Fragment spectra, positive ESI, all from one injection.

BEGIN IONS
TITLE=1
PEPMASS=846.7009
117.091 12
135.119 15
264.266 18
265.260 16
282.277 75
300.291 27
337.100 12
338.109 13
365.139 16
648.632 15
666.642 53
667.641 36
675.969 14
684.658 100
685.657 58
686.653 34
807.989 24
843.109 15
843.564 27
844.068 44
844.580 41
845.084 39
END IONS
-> Peaks explained: 667.641 C46H83O2+, 666.642 C42H84NO4+. The ion is C48H96NO10+. It comes off at 8.8 min.

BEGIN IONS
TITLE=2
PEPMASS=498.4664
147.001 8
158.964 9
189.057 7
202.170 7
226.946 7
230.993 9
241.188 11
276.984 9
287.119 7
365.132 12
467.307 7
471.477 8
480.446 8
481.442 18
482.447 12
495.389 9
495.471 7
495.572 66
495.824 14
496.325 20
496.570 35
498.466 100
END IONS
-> No confident match or formula. It comes off at 10.2 min.

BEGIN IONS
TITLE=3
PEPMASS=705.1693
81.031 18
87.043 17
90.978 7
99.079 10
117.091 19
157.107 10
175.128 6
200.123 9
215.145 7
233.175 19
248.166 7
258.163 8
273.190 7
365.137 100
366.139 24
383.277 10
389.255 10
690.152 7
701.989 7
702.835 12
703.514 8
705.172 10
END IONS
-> Fragments with one fitting formula: 87.043 C4H7O2+. It comes off at 10.6 min.

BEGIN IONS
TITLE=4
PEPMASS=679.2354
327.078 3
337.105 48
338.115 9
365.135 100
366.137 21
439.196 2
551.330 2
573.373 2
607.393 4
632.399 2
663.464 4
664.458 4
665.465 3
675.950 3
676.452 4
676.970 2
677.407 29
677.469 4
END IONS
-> Ranked ion formulas (unconfirmed): C34H40NaO13+ 0.15. It comes off at 10.6 min.

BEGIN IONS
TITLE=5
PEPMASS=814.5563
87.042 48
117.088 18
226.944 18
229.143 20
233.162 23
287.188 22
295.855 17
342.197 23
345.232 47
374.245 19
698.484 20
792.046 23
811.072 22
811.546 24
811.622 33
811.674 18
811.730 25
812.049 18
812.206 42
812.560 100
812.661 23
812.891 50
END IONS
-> Tentative composition C42H82NNaO10P+. It comes off at 10.7 min.

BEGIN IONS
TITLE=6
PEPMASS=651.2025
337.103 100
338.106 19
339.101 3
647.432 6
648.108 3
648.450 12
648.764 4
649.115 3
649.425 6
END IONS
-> Ranked ion formulas (unconfirmed): C29H35N2O15+ 0.10. It comes off at 10.9 min.

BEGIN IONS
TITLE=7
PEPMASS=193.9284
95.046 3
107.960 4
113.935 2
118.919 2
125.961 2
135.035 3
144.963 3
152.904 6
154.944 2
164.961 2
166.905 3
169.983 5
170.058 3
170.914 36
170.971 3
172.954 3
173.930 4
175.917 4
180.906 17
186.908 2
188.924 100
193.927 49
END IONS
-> Reads as inorganic or metal-containing ion. It comes off at 11.2 min.

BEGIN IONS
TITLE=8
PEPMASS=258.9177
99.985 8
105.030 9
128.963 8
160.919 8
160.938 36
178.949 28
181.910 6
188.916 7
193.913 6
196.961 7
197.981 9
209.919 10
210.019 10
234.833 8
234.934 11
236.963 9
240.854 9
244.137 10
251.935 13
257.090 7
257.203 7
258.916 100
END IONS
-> Reads as inorganic or metal-containing ion. It comes off at 11.4 min.

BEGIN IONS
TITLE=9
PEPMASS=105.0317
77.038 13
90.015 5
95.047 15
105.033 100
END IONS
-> Tentative composition C7H5O+. It comes off at 12.5 min.

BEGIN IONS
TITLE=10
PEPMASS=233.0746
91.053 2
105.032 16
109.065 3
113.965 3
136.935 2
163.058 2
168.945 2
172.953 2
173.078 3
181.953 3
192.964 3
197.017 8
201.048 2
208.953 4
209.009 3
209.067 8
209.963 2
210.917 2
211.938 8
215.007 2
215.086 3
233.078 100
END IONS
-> Mass differences fit CH4O to 201.048. Fragments with one fitting formula: 91.053 C7H7+. It comes off at 12.9 min.

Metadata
Mass spectrometer: maXis
Run type: blank
Study: Danone fermentation study
